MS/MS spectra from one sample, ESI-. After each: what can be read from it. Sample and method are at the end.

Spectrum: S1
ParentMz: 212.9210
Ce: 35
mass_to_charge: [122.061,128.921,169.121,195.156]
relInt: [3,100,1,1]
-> Reads as inorganic or metal-containing ion. The spectrum may be mixed. It comes off at 11.6 min.

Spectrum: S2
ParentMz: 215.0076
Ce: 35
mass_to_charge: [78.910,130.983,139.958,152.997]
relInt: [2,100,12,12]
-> Reads as inorganic or metal-containing ion. The spectrum may be mixed. It comes off at 11.7 min.

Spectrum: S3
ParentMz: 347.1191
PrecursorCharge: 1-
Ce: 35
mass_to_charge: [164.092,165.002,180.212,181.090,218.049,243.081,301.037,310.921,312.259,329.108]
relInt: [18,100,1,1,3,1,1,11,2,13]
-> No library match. Candidate ion formulas, none certain: C16H19N4O3S- 0.09. Mass differences fit H2O to 329.108. It comes off at 12.4 min.

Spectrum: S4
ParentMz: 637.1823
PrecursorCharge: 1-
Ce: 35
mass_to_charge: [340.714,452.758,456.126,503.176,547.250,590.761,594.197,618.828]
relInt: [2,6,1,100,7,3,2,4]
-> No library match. Candidate ion formulas, none certain: C35H29N2O10- 0.16. It comes off at 20.4 min.

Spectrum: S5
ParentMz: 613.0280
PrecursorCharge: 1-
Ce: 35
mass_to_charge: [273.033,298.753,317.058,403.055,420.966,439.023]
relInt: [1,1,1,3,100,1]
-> Reads as inorganic or metal-containing ion. It comes off at 21.2 min.

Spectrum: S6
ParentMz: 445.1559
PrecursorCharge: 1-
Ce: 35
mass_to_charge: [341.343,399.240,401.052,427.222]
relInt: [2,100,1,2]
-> Best ion formula, uncertain: C16H29O14-. This scan alone may not settle the call. Some main peaks are unassigned, so the spectrum may be mixed. It comes off at 24.0 min.

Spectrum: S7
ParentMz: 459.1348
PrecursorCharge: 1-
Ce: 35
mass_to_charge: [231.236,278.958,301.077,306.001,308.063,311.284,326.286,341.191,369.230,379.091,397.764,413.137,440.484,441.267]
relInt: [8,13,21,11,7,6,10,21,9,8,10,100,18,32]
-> Best ion formula, uncertain: C16H27O15-. Some main peaks are unassigned, so the spectrum may be mixed. It comes off at 25.0 min.

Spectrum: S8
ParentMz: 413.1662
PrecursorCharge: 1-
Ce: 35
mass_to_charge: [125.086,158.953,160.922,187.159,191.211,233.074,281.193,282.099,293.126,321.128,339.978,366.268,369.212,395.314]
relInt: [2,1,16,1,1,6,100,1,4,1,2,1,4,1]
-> Best ion formula, uncertain: C16H29O12-. Another ion of the same compound would help confirm this. Some main peaks are unassigned, so the spectrum may be mixed. It comes off at 29.0 min.

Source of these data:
Listed for the study as a whole: Petroselinum crispum, blank sample
Mass spectrometer: LTQ-FT (Thermo Fisher Scientific)
Sample metadata: tissue: shoot; organism: Petroselinum crispum; treatment: greenhouse grown; cultivar: Paramount
Project: LC-MS analysis of parsley
